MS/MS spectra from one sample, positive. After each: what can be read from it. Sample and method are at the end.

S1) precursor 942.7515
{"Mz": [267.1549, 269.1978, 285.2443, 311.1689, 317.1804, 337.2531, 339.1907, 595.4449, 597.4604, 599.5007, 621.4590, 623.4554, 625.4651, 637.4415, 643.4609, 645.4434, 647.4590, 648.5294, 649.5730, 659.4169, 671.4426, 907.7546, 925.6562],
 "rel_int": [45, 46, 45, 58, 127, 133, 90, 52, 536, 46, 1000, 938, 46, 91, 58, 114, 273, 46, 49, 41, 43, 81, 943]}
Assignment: Peaks explained: 649.5730 C41H77O5+, 337.2531 C24H33O+. Ion formula probably C61H100NO6+. Elutes at 26.0 min.

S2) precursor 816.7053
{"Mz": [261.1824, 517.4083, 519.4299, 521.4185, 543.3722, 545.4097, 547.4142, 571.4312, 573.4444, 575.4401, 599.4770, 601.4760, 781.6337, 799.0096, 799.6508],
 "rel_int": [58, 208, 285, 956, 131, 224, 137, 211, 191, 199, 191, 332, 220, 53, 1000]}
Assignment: Ion formula probably C51H94NO6+. Elutes at 26.2 min.

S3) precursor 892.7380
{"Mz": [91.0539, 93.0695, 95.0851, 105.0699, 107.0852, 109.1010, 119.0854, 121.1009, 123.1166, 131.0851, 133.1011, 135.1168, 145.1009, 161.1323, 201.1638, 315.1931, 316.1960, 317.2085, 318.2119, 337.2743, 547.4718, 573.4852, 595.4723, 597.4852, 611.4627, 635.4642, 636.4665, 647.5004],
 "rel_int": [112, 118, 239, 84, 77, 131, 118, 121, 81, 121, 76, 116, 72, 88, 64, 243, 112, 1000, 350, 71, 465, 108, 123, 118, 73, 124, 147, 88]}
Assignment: Main product ions: 635.4642 C41H63O5+, 547.4718 C35H63O4+, 109.1010 C8H13+, 95.0851 C7H11+. Ion formula C57H98NO6+; adduct and structure open. Class: Glycerolipids. Elutes at 26.2 min.

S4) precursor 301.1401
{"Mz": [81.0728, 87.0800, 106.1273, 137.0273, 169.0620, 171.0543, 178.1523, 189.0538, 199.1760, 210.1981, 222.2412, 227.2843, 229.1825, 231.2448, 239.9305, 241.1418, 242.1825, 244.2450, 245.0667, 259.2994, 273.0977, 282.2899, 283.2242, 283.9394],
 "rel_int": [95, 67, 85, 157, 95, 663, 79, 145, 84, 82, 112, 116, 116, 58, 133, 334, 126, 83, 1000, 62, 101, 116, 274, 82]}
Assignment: Ion formula probably C16H22NaO4+. A better scan would help confirm this. Elutes at 26.3 min.

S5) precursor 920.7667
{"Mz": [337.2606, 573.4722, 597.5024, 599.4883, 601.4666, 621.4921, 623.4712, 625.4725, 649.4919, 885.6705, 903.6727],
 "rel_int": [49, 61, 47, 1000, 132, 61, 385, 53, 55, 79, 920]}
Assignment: Ion formula probably C59H102NO6+. A better scan would help confirm this. Elutes at 26.5 min.

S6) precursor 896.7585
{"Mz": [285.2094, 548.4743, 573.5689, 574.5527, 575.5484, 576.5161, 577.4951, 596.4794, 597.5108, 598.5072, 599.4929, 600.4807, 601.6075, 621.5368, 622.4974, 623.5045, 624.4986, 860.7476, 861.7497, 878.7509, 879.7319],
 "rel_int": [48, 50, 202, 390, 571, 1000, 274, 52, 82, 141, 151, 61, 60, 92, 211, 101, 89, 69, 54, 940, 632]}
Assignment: Losses from the precursor: NH3 to 879.7319, H2O to 878.7509. Ion formula probably C57H100NO6+. The selected precursor is its M+2 isotope peak. Elutes at 26.6 min.

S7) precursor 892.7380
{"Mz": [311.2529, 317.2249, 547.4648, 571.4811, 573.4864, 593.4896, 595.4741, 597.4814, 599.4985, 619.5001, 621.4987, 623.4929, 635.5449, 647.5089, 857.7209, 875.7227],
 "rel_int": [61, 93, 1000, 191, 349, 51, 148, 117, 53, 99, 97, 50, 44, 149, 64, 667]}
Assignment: Ion formula C57H98NO6+; adduct and structure open. A better scan would help confirm this. Elutes at 26.2 min.

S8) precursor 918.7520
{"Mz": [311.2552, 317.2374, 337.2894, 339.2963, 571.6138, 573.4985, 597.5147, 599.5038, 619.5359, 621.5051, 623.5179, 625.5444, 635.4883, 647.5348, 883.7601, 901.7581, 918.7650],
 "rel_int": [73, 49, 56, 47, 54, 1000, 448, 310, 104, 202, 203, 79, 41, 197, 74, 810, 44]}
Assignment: Peaks explained: 599.5038 C39H67O4+, 337.2894 C25H37+. Ion formula probably C59H100NO6+. Elutes at 26.3 min.

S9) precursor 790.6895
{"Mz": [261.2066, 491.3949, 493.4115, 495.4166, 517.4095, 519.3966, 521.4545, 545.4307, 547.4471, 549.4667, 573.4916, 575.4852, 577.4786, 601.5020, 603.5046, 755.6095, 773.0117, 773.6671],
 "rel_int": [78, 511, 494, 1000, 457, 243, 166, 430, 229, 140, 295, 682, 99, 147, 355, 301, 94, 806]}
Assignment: Peaks explained: 773.6671 C49H89O6+, 521.4545 C33H61O4+, 261.2066 C14H29O4+. Ion formula probably C49H92NO6+. Elutes at 26.1 min.

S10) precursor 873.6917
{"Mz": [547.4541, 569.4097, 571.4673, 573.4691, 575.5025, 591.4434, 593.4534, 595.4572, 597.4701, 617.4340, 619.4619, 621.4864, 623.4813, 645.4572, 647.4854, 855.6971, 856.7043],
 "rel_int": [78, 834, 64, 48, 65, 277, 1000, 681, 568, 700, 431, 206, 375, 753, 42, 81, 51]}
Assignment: Ion formula C55H94NaO6+; adduct and structure open. A better scan would help confirm this. Elutes at 26.4 min.

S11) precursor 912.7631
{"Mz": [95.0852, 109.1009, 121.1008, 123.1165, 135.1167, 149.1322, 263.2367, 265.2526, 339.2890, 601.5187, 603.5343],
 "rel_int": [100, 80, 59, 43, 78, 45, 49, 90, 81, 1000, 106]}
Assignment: Peaks explained: 603.5343 C39H71O4+, 601.5187 C39H69O4+, 265.2526 C18H33O+, 95.0852 C7H11+. Ion formula probably C57H102NO7+. Elutes at 26.2 min.

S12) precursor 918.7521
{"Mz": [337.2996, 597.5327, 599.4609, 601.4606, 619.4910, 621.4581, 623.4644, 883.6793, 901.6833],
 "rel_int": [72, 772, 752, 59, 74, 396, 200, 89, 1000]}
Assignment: Fragment formulas: 623.4644 C40H63O5+, 619.4910 C38H67O6+, 601.4606 C41H61O3+. Ion formula probably C59H100NO6+. Some main peaks are unassigned, so the spectrum may be mixed. Elutes at 26.1 min.

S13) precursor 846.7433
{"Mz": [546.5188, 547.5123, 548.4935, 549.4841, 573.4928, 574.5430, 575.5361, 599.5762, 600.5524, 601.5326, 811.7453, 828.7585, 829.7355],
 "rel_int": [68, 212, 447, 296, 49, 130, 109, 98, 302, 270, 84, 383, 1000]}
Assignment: Ion formula C53H98NO6+; adduct and structure open. The selected precursor is its M+2 isotope peak. Elutes at 26.6 min.

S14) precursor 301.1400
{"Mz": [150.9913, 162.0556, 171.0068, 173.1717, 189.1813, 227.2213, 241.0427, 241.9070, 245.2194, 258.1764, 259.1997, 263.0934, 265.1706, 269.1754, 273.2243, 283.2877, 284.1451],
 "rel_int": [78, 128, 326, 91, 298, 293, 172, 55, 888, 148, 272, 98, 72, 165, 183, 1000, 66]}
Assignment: Ion formula probably C16H22NaO4+. A better scan would help confirm this. Elutes at 26.2 min.

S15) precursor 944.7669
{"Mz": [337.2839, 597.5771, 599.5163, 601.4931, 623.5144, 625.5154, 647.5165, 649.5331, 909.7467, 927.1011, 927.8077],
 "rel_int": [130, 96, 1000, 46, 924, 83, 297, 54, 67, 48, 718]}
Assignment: Ion C61H102NO6+, likely [M+NH4]+ of C61H98O6; structure open. Elutes at 26.3 min.

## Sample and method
Species: Homo sapiens
This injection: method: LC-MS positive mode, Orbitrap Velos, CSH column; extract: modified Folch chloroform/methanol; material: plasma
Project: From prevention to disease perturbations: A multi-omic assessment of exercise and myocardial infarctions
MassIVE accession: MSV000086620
